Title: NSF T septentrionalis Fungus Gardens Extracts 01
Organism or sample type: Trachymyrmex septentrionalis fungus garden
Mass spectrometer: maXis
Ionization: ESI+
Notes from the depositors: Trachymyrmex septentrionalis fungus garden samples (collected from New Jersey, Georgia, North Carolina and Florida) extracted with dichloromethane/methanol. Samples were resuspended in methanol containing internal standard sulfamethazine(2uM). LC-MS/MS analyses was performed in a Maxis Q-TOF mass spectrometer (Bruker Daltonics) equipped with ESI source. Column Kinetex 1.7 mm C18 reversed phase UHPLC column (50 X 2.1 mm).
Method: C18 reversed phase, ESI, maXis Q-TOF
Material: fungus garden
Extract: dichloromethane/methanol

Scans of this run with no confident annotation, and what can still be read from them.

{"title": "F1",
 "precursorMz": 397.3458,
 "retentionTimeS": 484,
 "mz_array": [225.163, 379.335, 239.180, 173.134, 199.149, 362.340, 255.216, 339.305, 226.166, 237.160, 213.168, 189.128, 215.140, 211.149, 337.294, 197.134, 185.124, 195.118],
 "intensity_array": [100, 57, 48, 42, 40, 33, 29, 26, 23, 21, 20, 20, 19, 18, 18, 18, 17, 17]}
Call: Mass differences fit H2O to 379.335. The ion is C28H45O+.

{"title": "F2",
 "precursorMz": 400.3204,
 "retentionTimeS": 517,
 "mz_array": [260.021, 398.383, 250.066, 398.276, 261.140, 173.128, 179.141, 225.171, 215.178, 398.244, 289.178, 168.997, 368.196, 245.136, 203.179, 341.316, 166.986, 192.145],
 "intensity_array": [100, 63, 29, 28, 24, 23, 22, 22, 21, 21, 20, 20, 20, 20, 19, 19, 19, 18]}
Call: Ion formula probably C26H42NO2+. Some main peaks are unassigned, so the spectrum may be mixed.

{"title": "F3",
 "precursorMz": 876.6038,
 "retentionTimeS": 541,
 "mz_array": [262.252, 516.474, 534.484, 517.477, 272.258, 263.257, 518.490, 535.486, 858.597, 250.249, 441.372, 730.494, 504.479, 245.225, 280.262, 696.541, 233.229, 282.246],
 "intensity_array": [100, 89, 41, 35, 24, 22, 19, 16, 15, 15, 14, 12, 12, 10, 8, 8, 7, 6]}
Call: A weak lead: Hex2Cer 34:2;O3, C46H85NO14, [M+H]+. Estimated probability 0.51.

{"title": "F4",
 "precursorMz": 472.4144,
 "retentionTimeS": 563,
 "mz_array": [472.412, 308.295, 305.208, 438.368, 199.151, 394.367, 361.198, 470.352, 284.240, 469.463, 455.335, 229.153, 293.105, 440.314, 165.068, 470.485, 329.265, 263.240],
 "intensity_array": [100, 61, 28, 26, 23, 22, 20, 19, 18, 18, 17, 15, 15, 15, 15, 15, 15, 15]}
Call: Mass differences fit C6H6 to 394.367. Ion formula probably C31H54NO2+. Some main peaks are unassigned, so the spectrum may be mixed.

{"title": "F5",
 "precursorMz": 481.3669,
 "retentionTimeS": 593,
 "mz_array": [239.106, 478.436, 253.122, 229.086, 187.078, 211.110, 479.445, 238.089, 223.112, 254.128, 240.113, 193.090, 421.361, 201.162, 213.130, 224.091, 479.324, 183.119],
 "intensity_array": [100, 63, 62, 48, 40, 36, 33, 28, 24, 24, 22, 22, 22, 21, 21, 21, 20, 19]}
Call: Unknown.

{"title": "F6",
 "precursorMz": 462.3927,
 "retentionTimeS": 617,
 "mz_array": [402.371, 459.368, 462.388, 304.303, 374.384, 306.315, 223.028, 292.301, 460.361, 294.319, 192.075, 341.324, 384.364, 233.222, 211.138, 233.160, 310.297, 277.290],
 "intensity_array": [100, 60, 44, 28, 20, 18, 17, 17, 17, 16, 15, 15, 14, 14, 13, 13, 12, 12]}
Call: Mass differences fit C2H4O2 to 402.371. Ion formula probably C29H52NO3+. A better scan would help confirm this.

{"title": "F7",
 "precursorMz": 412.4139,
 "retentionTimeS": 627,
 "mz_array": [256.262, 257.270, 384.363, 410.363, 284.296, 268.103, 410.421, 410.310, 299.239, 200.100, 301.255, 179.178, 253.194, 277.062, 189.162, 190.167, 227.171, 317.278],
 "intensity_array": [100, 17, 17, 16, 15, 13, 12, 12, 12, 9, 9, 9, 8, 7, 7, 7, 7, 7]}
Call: Assigned ions: 284.296 C18H38NO+, 256.262 C16H34NO+. Ion formula probably C26H54NO2+. Estimated probability 0.79.

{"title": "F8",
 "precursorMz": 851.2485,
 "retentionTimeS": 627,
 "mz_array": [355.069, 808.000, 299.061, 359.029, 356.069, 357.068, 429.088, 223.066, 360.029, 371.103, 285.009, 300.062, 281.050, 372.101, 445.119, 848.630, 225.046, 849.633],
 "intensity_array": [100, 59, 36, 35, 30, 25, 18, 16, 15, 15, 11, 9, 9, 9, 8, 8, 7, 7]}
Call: Likely siloxane background ion. Estimated probability 0.95.
